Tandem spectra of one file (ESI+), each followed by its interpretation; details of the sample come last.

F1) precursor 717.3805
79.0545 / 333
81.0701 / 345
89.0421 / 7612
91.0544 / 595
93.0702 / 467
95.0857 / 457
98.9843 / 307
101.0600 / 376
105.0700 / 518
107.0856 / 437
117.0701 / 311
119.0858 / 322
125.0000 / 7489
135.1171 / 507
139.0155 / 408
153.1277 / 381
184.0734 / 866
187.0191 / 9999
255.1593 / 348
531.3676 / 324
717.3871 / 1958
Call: Low-mass fragments fit 135.1171 C10H15+, 105.0700 C8H9+, 91.0544 C7H7+. RT = 10.2 min

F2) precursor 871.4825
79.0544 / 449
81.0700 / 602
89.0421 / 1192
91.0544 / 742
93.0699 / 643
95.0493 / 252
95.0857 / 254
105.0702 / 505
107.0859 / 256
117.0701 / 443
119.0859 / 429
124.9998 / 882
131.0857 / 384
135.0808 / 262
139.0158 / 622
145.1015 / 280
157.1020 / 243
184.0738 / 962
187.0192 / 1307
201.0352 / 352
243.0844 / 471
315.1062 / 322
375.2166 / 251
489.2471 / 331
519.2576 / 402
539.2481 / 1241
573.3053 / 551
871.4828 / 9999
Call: Low-mass fragments fit 145.1015 C11H13+, 135.0808 C9H11O+, 131.0857 C10H11+, 119.0859 C9H11+, 117.0701 C9H9+, 107.0859 C8H11+, 105.0702 C8H9+, 95.0857 C7H11+, 95.0493 C6H7O+, 93.0699 C7H9+, 91.0544 C7H7+, 81.0700 C6H9+, 79.0544 C6H7+. Commonly read as 91.0544 (benzyl or tropylium), though other structures fit. RT = 10.3 min

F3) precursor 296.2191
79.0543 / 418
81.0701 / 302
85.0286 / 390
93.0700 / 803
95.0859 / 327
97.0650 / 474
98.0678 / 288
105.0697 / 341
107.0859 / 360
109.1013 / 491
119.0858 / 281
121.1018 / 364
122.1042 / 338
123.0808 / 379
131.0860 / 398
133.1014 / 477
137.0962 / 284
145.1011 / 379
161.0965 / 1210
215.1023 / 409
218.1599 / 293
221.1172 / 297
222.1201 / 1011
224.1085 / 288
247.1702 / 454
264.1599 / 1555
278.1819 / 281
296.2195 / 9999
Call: Low-mass fragments fit 95.0859 C7H11+, 93.0700 C7H9+, 85.0286 C4H5O2+, 81.0701 C6H9+, 79.0543 C6H7+. RT = 9.4 min

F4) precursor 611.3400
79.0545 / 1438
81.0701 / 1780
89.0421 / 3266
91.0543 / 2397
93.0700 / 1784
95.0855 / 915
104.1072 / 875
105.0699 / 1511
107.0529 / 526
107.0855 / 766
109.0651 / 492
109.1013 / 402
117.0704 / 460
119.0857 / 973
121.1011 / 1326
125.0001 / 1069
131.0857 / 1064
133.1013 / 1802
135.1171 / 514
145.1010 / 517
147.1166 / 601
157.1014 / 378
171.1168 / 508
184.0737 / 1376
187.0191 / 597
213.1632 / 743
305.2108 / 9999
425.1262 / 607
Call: Low-mass fragments fit 171.1168 C13H15+, 147.1166 C11H15+, 145.1010 C11H13+, 135.1171 C10H15+, 133.1013 C10H13+, 131.0857 C10H11+, 121.1011 C9H13+, 119.0857 C9H11+, 107.0855 C8H11+, 105.0699 C8H9+, 104.1072 C5H14NO+, 95.0855 C7H11+, 93.0700 C7H9+, 91.0543 C7H7+, 81.0701 C6H9+, 79.0545 C6H7+. Commonly read as 91.0543 (benzyl or tropylium), though other structures fit. RT = 9.8 min

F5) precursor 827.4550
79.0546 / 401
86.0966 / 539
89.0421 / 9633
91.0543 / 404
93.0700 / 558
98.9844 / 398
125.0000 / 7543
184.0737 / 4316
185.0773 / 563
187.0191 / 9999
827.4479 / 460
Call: Low-mass fragments fit 93.0700 C7H9+, 86.0966 C5H12N+. RT = 10.2 min

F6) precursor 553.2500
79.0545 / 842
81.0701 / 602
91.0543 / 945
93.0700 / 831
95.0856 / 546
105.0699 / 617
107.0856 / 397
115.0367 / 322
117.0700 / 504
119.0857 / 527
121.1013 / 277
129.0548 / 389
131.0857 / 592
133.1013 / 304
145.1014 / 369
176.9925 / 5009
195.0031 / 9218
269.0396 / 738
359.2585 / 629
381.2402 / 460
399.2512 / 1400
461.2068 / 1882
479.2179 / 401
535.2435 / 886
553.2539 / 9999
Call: Low-mass fragments fit 131.0857 C10H11+, 119.0857 C9H11+, 117.0700 C9H9+, 105.0699 C8H9+, 95.0856 C7H11+, 93.0700 C7H9+, 91.0543 C7H7+, 81.0701 C6H9+, 79.0545 C6H7+. RT = 9.9 min

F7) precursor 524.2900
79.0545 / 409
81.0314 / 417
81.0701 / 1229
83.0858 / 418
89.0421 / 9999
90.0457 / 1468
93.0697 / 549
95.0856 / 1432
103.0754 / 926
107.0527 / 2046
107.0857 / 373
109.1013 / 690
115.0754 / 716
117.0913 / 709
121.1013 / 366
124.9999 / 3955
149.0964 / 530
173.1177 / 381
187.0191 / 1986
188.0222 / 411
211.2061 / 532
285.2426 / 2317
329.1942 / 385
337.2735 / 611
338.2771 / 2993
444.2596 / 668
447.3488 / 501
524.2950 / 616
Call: Low-mass fragments fit 149.0964 C10H13O+, 117.0913 C6H13O2+, 115.0754 C6H11O2+, 109.1013 C8H13+, 103.0754 C5H11O2+, 95.0856 C7H11+, 93.0697 C7H9+, 81.0701 C6H9+. RT = 10.1 min

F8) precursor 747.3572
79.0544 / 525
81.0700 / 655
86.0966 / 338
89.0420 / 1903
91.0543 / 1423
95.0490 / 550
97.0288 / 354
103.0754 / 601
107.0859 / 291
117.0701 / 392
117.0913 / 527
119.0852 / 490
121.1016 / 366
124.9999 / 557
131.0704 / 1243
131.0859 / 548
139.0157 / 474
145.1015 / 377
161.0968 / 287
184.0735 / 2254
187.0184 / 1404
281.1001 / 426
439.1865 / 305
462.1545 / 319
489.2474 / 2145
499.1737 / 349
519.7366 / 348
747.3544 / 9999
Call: Low-mass fragments fit 145.1015 C11H13+, 131.0859 C10H11+, 131.0704 C6H11O3+, 121.1016 C9H13+, 119.0852 C9H11+, 117.0913 C6H13O2+, 117.0701 C9H9+, 107.0859 C8H11+, 103.0754 C5H11O2+, 97.0288 C5H5O2+, 95.0490 C6H7O+, 91.0543 C7H7+, 86.0966 C5H12N+, 81.0700 C6H9+, 79.0544 C6H7+. Commonly read as 91.0543 (benzyl or tropylium), though other structures fit. RT = 9.4 min

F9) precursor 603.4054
79.0546 / 2075 [C6H7+]
81.0702 / 2304 [C6H9+]
91.0544 / 2934 [C7H7+]
93.0701 / 2395 [C7H9+]
95.0857 / 1820 [C7H11+]
105.0701 / 2666 [C8H9+]
107.0857 / 1483 [C8H11+]
117.0700 / 1498 [C9H9+]
119.0857 / 1952 [C9H11+]
121.1013 / 1686 [C9H13+]
129.0700 / 1361 [C10H9+]
131.0858 / 2732 [C10H11+]
133.1014 / 2156 [C10H13+]
143.0858 / 1535 [C11H11+]
145.1014 / 2326 [C11H13+]
157.1015 / 1538 [C12H13+]
159.1172 / 1782 [C12H15+]
169.1014 / 1514 [C13H13+]
171.1171 / 1664 [C13H15+]
181.1013 / 1538 [C14H13+]
183.1170 / 1753 [C14H15+]
195.1173 / 1484 [C15H15+]
197.1329 / 1433 [C15H17+]
209.1328 / 1488 [C16H17+]
221.1331 / 1382 [C17H17+]
511.3578 / 2486 [C36H47O2+ loss of C3H8O3]
585.3955 / 1810 [C39H53O4+ loss of H2O]
603.4063 / 9999 [precursor]
Call: Tentative composition C39H55O5+. This ion alone may not settle the call. RT = 10.5 min

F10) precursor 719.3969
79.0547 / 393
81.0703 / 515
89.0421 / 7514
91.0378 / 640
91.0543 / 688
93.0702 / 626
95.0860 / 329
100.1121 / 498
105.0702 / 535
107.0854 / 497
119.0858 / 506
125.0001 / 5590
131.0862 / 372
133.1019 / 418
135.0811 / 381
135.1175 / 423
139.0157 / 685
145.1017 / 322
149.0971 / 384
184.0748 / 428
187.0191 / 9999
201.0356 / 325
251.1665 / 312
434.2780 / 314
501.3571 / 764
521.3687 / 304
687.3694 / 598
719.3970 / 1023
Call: Low-mass fragments fit 119.0858 C9H11+, 105.0702 C8H9+, 93.0702 C7H9+, 91.0543 C7H7+, 81.0703 C6H9+. RT = 10.5 min

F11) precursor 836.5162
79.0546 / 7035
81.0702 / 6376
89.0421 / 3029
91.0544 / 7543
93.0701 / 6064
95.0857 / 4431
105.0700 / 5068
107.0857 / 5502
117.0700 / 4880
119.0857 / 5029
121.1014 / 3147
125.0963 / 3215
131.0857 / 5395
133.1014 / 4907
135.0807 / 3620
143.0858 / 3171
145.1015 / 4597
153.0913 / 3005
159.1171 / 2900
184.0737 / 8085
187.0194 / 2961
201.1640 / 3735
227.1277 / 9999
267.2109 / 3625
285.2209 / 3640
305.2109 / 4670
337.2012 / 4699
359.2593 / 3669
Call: Low-mass fragments fit 159.1171 C12H15+, 153.0913 C9H13O2+, 145.1015 C11H13+, 143.0858 C11H11+, 135.0807 C9H11O+, 133.1014 C10H13+, 131.0857 C10H11+, 125.0963 C8H13O+, 121.1014 C9H13+, 119.0857 C9H11+, 117.0700 C9H9+, 107.0857 C8H11+, 105.0700 C8H9+, 95.0857 C7H11+, 93.0701 C7H9+, 91.0544 C7H7+, 81.0702 C6H9+, 79.0546 C6H7+. Commonly read as 91.0544 (benzyl or tropylium), though other structures fit. RT = 10.5 min

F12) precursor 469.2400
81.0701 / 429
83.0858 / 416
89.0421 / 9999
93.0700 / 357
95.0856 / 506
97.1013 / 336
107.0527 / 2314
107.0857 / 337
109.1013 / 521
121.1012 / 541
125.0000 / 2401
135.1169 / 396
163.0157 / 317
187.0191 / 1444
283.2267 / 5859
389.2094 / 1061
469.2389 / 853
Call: Low-mass fragments fit 121.1012 C9H13+, 109.1013 C8H13+, 95.0856 C7H11+. RT = 9.2 min

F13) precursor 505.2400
79.0544 / 434 [C6H7+]
81.0701 / 611 [C6H9+]
89.0421 / 2114
91.0542 / 652 [C7H7+]
93.0700 / 662 [C7H9+]
95.0855 / 412 [C7H11+]
105.0701 / 613 [C8H9+]
107.0527 / 475
107.0855 / 419 [C8H11+]
117.0699 / 585 [C9H9+]
119.0856 / 575 [C9H11+]
121.1012 / 498 [C9H13+]
125.0003 / 536
131.0858 / 814 [C10H11+]
133.1013 / 548 [C10H13+]
149.0962 / 734 [C10H13O+]
159.1166 / 526 [C12H15+]
160.9979 / 505
187.1119 / 591 [C13H15O+]
188.0709 / 468
229.1225 / 1136 [C15H17O2+]
229.1586 / 432 [C16H21O+]
233.1176 / 875 [C14H17O3+]
234.1615 / 713 [C15H22O2+•]
271.1682 / 415 [C16H24NaO2+]
289.1797 / 6201 [C18H25O3+]
443.2168 / 1516
505.2415 / 9999 [precursor]
Call: Tentative composition C25H38NaO9+. This ion alone may not settle the call. RT = 9.2 min

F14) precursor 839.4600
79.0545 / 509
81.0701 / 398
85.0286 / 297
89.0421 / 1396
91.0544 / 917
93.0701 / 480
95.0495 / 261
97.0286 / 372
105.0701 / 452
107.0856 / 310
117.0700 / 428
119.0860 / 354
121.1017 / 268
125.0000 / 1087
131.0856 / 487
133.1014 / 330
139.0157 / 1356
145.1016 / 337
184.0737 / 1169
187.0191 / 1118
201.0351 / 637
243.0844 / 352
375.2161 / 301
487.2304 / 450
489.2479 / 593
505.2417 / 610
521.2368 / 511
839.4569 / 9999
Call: Low-mass fragments fit 145.1016 C11H13+, 133.1014 C10H13+, 131.0856 C10H11+, 121.1017 C9H13+, 119.0860 C9H11+, 117.0700 C9H9+, 107.0856 C8H11+, 105.0701 C8H9+, 97.0286 C5H5O2+, 95.0495 C6H7O+, 93.0701 C7H9+, 91.0544 C7H7+, 85.0286 C4H5O2+, 81.0701 C6H9+, 79.0545 C6H7+. Commonly read as 91.0544 (benzyl or tropylium), though other structures fit. RT = 10.2 min

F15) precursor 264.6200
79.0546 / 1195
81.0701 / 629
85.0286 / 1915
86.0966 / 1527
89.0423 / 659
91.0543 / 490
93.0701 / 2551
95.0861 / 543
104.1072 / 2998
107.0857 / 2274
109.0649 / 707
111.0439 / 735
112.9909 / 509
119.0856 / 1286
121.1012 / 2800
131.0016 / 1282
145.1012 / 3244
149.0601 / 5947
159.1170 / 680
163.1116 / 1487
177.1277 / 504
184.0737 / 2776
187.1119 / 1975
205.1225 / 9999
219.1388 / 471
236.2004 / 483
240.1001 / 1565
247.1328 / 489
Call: No annotation. RT = 9.2 min

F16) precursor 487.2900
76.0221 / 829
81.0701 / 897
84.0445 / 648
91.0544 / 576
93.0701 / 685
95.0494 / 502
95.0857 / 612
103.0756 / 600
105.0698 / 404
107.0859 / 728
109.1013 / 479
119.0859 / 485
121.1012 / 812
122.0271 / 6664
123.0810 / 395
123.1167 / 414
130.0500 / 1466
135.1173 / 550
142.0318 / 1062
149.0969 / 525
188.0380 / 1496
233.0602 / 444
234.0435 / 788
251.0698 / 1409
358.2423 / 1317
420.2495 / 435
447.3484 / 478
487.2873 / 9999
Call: Low-mass fragments fit 149.0969 C10H13O+, 135.1173 C10H15+, 130.0500 C5H8NO3+, 123.1167 C9H15+, 123.0810 C8H11O+, 121.1012 C9H13+, 119.0859 C9H11+, 109.1013 C8H13+, 107.0859 C8H11+, 105.0698 C8H9+, 103.0756 C5H11O2+, 95.0857 C7H11+, 95.0494 C6H7O+, 93.0701 C7H9+, 91.0544 C7H7+, 84.0445 C4H6NO+, 81.0701 C6H9+. RT = 10.0 min

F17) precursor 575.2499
89.0421 / 1341 [C4H9S+]
125.0000 / 392
151.1121 / 366
187.0192 / 347
230.9935 / 353
249.0042 / 319
341.0525 / 368
349.2357 / 9999 [C19H34NaO4+]
557.2404 / 304
575.2477 / 1095 [precursor]
Call: C25H44NaO11S+; most likely C25H44O11S as [M+Na]+. No structure assigned. This ion alone may not settle the call. RT = 9.6 min

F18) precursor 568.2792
79.0546 / 1764 [C6H7+]
81.0701 / 2807 [C6H9+]
85.0651 / 1218 [C5H9O+]
91.0542 / 1124 [C7H7+]
93.0700 / 3169 [C7H9+]
95.0856 / 1979 [C7H11+]
105.0700 / 998 [C8H9+]
107.0856 / 2220 [C8H11+]
109.1014 / 1712 [C8H13+]
119.0857 / 1369 [C9H11+]
121.1013 / 2702 [C9H13+]
123.1166 / 1359 [C9H15+]
131.0856 / 2013 [C10H11+]
133.1016 / 2079 [C10H13+]
135.1169 / 5566 [C10H15+]
145.1012 / 1693 [C11H13+]
147.1170 / 1600 [C11H15+]
149.0965 / 976 [C10H13O+]
149.1326 / 3928 [C11H17+]
159.1171 / 1968 [C12H15+]
173.1327 / 2080 [C13H17+]
184.0734 / 1487 [C9H12O4+•]
205.1952 / 1400 [C15H25+]
215.1799 / 9999 [C16H23+]
233.1904 / 9481 [C16H25O+]
307.2263 / 2297 [C19H31O3+]
325.2375 / 1764 [C19H33O4+]
447.3490 / 1009
Call: Tentatively the lipid SQMG 16:3 (C25H42O11S, [M+NH4]+). RT = 9.0 min

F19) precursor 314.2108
81.0701 / 521 [C6H9+]
83.0859 / 814 [C6H11+]
91.0542 / 711 [C7H7+]
93.0700 / 750 [C7H9+]
94.0654 / 922 [C6H8N+]
95.0492 / 2068 [C6H7O+]
95.0856 / 585 [C7H11+]
105.0700 / 892 [C8H9+]
107.0855 / 648 [C8H11+]
110.0602 / 475 [C6H8NO+]
119.0857 / 791 [C9H11+ loss of C11H17NO2]
121.1014 / 684 [C9H13+ loss of C11H15NO2]
131.0857 / 509 [C10H11+ loss of C10H17NO2]
135.0806 / 715 [C9H11O+ loss of C11H17NO]
145.1012 / 589 [C11H13+ loss of C9H15NO2]
157.1015 / 547 [C12H13+ loss of C8H15NO2]
158.0958 / 1033 [C11H12N+ loss of C9H16O2]
158.1906 / 768
162.1278 / 513 [C11H16N+ loss of C9H12O2]
169.1008 / 463 [C13H13+ loss of C7H15NO2]
186.2219 / 2189
228.1394 / 624 [C15H18NO+ loss of C5H10O]
256.1704 / 1029 [C17H22NO+ loss of C3H6O]
264.1776 / 646
273.1468 / 1692
282.1893 / 1306
296.2010 / 915 [C20H26NO+ loss of H2O]
314.2121 / 9999 [precursor]
Call: Tentative composition C20H28NO2+. This ion alone may not settle the call. RT = 9.6 min

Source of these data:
Organism or sample type: Pseudo-nitzschia delicatissima
MS platform: Q-Exactive
Sample: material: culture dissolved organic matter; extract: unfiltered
Study: Pseudonitzschia Metabolomes
